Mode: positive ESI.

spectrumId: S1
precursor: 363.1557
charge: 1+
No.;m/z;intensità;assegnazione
1;70.0656;6;C4H8N+
2;84.0810;6;C5H10N+
3;86.0965;6;C5H12N+
4;136.0757;5;C8H10NO+
5;152.0708;50;C8H10NO2+
6;166.0863;47;C9H12NO2+
7;194.0812;100;C10H12NO3+
8;195.0857;3;
9;204.0323;6;
10;275.1396;8;C15H19N2O3+ loss of C3H4O3
11;303.1326;10;
12;317.1489;7;C17H21N2O4+ loss of CH2O2
13;335.1618;3;
14;345.1448;9;C18H21N2O5+ loss of H2O
15;363.1513;5;C18H23N2O6+ precursor
//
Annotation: Tentative composition C18H23N2O6+. (p = 0.50). Eluted at 2.9 min.

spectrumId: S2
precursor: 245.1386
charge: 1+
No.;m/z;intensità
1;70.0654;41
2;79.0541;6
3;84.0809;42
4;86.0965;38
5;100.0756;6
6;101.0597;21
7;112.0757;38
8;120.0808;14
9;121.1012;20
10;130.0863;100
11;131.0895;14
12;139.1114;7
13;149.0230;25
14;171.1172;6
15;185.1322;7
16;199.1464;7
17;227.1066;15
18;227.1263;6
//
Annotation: Small ions: 121.1012 C9H13+, 120.0808 C8H10N+, 112.0757 C6H10NO+, 101.0597 C5H9O2+, 100.0756 C5H10NO+, 86.0965 C5H12N+, 84.0809 C5H10N+, 79.0541 C6H7+, 70.0654 C4H8N+. Commonly read as 86.0965 (leucine or isoleucine immonium), 84.0809 (lysine or pipecolate immonium), 70.0654 (proline immonium), though other structures fit. No confident formula. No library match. Eluted at 2.9 min.

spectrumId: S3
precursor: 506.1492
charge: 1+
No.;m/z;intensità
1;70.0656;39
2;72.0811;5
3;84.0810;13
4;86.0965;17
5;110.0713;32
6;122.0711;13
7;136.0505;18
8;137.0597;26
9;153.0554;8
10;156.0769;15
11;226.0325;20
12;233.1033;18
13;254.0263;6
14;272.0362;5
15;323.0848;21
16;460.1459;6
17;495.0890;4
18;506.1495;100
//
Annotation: Small ions: 156.0769 C6H10N3O2+, 122.0711 C6H8N3+, 110.0713 C5H8N3+, 86.0965 C5H12N+, 84.0810 C5H10N+, 72.0811 C4H10N+, 70.0656 C4H8N+. Commonly read as 110.0713 (histidine immonium), 86.0965 (leucine or isoleucine immonium), 84.0810 (lysine or pipecolate immonium), though other structures fit. No confident formula. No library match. Eluted at 2.9 min.

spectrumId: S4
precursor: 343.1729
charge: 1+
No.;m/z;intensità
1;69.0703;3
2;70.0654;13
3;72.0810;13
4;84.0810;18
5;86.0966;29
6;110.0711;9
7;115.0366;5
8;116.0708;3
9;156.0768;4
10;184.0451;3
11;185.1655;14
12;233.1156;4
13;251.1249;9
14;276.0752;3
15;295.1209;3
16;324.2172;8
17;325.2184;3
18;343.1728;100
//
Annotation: Small ions: 156.0768 C6H10N3O2+, 116.0708 C5H10NO2+, 110.0711 C5H8N3+, 86.0966 C5H12N+, 84.0810 C5H10N+, 72.0810 C4H10N+, 70.0654 C4H8N+, 69.0703 C5H9+. Commonly read as 110.0711 (histidine immonium), 86.0966 (leucine or isoleucine immonium), 84.0810 (lysine or pipecolate immonium), though other structures fit. No confident formula. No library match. Eluted at 2.9 min.

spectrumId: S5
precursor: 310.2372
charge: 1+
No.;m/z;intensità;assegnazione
1;67.0543;1;C5H7+
2;69.0703;3;C5H9+
3;70.0653;3;C4H8N+
4;81.0700;1;C6H9+
5;84.0809;5;C5H10N+
6;86.0963;1;C5H12N+
7;95.0854;1;C7H11+
8;101.0595;2;C5H9O2+
9;107.0856;1;C8H11+
10;109.0649;1;C7H9O+
11;110.0711;3;
12;133.1011;2;C10H13+
13;135.1165;1;C10H15+
14;136.0756;1;C8H10NO+
15;139.0502;5;
16;222.1486;3;C13H20NO2+ loss of C5H12O
17;292.1551;2;
18;310.2369;100;C18H32NO3+ precursor
//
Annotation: Tentative composition C18H32NO3+. (p = 0.85). Eluted at 2.9 min.

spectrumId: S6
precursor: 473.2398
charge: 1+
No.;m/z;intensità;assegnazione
1;70.0654;18;C4H8N+
2;72.0811;45;C4H10N+
3;84.0809;32;C5H10N+
4;86.0966;63;C5H12N+
5;114.1027;21;C5H12N3+
6;115.0867;7;C5H11N2O+
7;130.0862;22;C6H12NO2+
8;185.1646;25;C10H21N2O+
9;213.1601;15;C11H21N2O2+
10;243.1334;27;C11H19N2O4+
11;255.1014;18;C16H15O3+
12;271.2018;14;C14H27N2O3+
13;297.1122;19;C18H17O4+
14;368.1851;12;C22H26NO4+
15;396.1808;7;C23H26NO5+ loss of CH7N3O
16;410.2086;6;C23H28N3O4+ loss of CH5NO2
17;438.2033;12;C24H28N3O5+ loss of H2O + NH3
18;473.2388;100;C24H33N4O6+ precursor
//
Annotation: Likely formula C24H32N4O6 ([M+H]+, ion C24H33N4O6+). This scan alone may not settle the call. (p = 0.77). Eluted at 2.9 min.

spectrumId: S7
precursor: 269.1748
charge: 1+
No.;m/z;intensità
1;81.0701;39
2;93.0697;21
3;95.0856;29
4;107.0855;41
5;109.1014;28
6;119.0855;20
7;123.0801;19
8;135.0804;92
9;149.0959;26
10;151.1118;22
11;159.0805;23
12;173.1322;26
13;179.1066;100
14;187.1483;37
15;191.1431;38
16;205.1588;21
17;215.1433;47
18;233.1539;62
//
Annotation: Losses from the precursor: 2 H2O to 233.1539, 3 H2O to 215.1433, CH2O2 + H2O to 205.1588. Small ions: 151.1118 C10H15O+, 135.0804 C9H11O+, 119.0855 C9H11+, 109.1014 C8H13+, 107.0855 C8H11+, 95.0856 C7H11+, 93.0697 C7H9+, 81.0701 C6H9+. No confident formula. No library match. Eluted at 2.9 min.

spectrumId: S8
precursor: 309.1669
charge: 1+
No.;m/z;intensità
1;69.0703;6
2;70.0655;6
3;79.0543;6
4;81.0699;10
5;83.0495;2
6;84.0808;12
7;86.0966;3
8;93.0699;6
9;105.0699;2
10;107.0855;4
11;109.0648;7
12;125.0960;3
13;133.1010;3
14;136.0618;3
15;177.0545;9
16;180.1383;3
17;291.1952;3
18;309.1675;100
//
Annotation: Candidate ion formulas, none certain: C13H21N6O3+, score 0.81. The first would be C13H20N6O3 as [M+H]+. Assuming C13H21N6O3+: fragments: 136.0618 C5H6N5+, 125.0960 C8H13O+, 109.0648 C7H9O+, 107.0855 C8H11+, 105.0699 C8H9+, 93.0699 C7H9+, 86.0966 C5H12N+, 84.0808 C5H10N+, 83.0495 C5H7O+, 81.0699 C6H9+, 79.0543 C6H7+, 70.0655 C4H8N+, 69.0703 C5H9+. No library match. Eluted at 2.9 min.

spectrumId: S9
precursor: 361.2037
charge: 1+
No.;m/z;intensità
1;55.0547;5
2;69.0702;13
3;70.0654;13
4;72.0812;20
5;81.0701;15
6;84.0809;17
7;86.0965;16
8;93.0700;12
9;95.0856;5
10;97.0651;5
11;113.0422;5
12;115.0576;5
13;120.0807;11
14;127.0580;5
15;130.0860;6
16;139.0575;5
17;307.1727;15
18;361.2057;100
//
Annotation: Losses from the precursor: 3 H2O to 307.1727. Small ions: 120.0807 C8H10N+, 97.0651 C6H9O+, 95.0856 C7H11+, 93.0700 C7H9+, 86.0965 C5H12N+, 84.0809 C5H10N+, 81.0701 C6H9+, 72.0812 C4H10N+, 70.0654 C4H8N+, 69.0702 C5H9+, 55.0547 C4H7+. Commonly read as 120.0807 (phenylalanine immonium), 86.0965 (leucine or isoleucine immonium), 84.0809 (lysine or pipecolate immonium), though other structures fit. No confident formula. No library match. Eluted at 2.9 min.

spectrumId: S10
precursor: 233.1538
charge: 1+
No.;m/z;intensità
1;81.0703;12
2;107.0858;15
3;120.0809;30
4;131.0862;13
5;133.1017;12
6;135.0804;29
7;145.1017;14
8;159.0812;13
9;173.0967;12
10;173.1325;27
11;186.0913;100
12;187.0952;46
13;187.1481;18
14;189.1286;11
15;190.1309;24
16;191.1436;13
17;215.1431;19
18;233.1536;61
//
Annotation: Losses from the precursor: H2O to 215.1431, C2H2O to 191.1436, CH2O2 to 187.1481, C2H4O2 to 173.1325. Small ions: 173.1325 C13H17+, 145.1017 C11H13+, 135.0804 C9H11O+, 133.1017 C10H13+, 131.0862 C10H11+, 107.0858 C8H11+, 81.0703 C6H9+. No confident formula. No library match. Eluted at 2.9 min.

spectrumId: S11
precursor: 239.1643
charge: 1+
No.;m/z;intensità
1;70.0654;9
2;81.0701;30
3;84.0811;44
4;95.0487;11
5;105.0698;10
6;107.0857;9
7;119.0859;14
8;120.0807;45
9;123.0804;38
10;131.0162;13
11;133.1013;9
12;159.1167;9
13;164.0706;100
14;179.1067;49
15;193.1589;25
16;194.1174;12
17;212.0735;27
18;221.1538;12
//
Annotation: Losses from the precursor: H2O to 221.1538, CH2O2 to 193.1589. Small ions: 133.1013 C10H13+, 123.0804 C8H11O+, 119.0859 C9H11+, 107.0857 C8H11+, 105.0698 C8H9+, 81.0701 C6H9+. No confident formula. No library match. Eluted at 2.9 min.

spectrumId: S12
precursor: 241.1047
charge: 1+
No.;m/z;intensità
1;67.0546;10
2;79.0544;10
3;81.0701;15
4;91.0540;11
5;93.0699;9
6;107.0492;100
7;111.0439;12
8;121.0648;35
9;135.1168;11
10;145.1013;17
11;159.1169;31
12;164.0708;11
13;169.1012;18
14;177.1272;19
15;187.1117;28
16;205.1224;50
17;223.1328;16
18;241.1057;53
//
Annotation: Tentative composition C10H18NaO5+. Another ion of the same compound would help confirm this. Eluted at 3.0 min.

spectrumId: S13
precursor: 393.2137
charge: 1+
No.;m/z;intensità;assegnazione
1;70.0655;23;C4H8N+
2;72.0810;9;C4H10N+
3;84.0810;54;C5H10N+
4;86.0966;29;C5H12N+
5;87.0557;8;C3H7N2O+
6;110.0713;10;C5H8N3+
7;120.0807;100;C8H10N+
8;130.0652;12;C9H8N+
9;130.0863;9;C6H12NO2+
10;156.0770;7;C6H10N3O2+
11;175.0862;10;C10H11N2O+
12;184.1330;7;C10H18NO2+
13;217.0971;13;C12H13N2O2+
14;218.1179;9;C13H16NO2+
15;230.1387;14;C11H20NO4+
16;234.1241;76;C12H16N3O2+
17;262.1178;10;C13H16N3O3+
18;264.1966;35;C16H26NO2+
//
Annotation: Likely formula C19H28N4O5 ([M+H]+, ion C19H29N4O5+). This scan alone may not settle the call. (p = 0.87). Eluted at 3.0 min.

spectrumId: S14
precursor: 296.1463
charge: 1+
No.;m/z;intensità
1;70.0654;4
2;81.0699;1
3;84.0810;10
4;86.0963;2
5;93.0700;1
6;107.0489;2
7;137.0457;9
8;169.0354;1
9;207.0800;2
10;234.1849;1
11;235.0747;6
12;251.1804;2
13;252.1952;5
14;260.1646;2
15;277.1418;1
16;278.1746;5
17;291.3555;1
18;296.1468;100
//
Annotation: Tentative composition C19H22NS+. This scan alone may not settle the call. Eluted at 3.0 min.

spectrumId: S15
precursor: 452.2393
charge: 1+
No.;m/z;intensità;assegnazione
1;84.0809;6;C5H10N+
2;86.0966;25;C5H12N+
3;100.0757;42;C5H10NO+
4;146.0812;100;C6H12NO3+
5;156.0659;5;C7H10NO3+
6;213.1599;4;
7;241.1547;4;C12H21N2O3+
8;259.1650;43;C12H23N2O4+
9;287.1607;5;C13H23N2O5+
//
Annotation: Likely formula C22H33N3O7 ([M+H]+, ion C22H34N3O7+). (p = 0.90). Eluted at 3.0 min.

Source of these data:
Organism: Mus musculus
Acquired on: Q Exactive
Preparation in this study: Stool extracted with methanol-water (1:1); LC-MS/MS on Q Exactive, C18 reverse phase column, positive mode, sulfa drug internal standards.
This injection: sleep: ad libitum; time: post stress; strain: C57BL/6N; extract: methanol-water (1:1); latitude and longitude as deposited: 42.06 N, 87.67 W; method: C18 reverse phase, positive mode, Q Exactive; treatment: BBS (control); material: stool
Project: ONR Primary - Stool
